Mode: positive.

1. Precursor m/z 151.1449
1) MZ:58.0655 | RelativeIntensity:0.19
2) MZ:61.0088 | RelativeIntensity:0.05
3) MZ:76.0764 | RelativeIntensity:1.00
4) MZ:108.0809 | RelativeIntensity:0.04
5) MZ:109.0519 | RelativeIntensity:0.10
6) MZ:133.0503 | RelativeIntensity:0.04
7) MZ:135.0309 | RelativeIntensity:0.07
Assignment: Tentative composition C6H19N2O2+. This spectrum alone may not be enough to confirm it. Observed at 0.3 min.

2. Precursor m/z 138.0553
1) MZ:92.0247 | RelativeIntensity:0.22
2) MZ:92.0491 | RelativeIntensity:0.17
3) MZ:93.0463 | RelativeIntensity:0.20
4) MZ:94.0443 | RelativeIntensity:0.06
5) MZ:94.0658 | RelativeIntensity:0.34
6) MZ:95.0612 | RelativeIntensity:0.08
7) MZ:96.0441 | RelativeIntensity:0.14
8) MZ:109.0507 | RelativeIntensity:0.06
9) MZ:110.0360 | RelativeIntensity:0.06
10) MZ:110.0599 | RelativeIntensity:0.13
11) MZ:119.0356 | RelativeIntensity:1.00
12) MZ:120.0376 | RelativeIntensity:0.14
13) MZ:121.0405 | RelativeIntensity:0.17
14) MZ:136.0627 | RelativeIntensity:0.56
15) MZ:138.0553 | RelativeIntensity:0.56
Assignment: Ion formula C7H8NO2+; adduct and structure open. Observed at 0.3 min.

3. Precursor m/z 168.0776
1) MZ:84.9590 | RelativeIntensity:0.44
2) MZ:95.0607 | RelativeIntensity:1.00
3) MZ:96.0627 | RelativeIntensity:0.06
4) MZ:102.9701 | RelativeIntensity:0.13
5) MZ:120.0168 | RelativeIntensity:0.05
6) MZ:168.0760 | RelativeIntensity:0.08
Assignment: [M+H]+ of C7H9N3O2, probably Spinacine, O=C(O)C1Cc2[nH]cnc2CN1. This scan alone may not settle the call. Observed at 0.2 min.
Ranked candidates for C7H9N3O2 [M+H]+: Spinacine, O=C(O)C1Cc2[nH]cnc2CN1 0.86; not listed 0.14

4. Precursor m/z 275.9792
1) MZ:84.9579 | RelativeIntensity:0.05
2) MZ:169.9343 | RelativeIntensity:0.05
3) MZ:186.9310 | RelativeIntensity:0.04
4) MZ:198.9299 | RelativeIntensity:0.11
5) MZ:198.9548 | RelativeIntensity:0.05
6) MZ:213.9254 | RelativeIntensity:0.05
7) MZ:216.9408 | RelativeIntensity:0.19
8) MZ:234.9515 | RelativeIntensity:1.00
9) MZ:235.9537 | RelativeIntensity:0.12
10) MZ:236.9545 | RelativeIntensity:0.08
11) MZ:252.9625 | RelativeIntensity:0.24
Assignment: Likely inorganic or metal-containing ion. Observed at 0.2 min.

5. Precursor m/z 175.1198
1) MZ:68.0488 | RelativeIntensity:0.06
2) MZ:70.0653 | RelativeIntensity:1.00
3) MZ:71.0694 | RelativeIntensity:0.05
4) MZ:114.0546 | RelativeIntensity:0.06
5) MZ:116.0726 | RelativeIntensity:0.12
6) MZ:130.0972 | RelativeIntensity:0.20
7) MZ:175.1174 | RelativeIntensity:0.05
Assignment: [M+H]+ of C6H14N4O2, probably Arginine, NC(N)=NCCCC(N)C(=O)O. Class: Carboxylic acids and derivatives. Observed at 0.3 min.
Ranked candidates for C6H14N4O2 [M+H]+: Arginine, NC(N)=NCCCC(N)C(=O)O 0.84; not listed 0.16

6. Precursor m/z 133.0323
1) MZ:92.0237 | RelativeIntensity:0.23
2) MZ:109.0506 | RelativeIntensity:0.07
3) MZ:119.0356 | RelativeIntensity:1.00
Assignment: Tentative composition C5H9O2S+. Another ion of the same compound would help confirm this. Much of the strong signal is not assigned to this ion. Observed at 0.4 min.

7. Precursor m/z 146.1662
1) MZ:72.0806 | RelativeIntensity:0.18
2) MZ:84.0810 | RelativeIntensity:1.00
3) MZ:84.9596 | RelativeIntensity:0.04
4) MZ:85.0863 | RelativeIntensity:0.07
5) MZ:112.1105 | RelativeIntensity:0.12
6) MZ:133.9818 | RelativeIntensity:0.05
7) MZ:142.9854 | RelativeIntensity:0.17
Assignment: [M+H]+ of C7H19N3, probably spermidine, NCCCCNCCCN. Much of the strong signal is not assigned to this ion. Observed at 0.2 min.

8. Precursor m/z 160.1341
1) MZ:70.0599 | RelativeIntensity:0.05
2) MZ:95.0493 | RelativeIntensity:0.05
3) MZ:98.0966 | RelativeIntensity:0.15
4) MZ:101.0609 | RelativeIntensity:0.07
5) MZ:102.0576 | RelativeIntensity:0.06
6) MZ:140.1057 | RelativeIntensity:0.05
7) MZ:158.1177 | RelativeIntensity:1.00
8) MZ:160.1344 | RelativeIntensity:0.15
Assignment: Ion formula C8H18NO2+; adduct and structure open. Observed at 0.4 min.

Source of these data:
Sample origin: Mus musculus
Acquired on: maXis
Study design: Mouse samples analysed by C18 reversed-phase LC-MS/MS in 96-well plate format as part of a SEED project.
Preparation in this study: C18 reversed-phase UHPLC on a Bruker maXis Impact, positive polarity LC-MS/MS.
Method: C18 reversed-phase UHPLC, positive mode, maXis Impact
Study: SEED - select analysis files
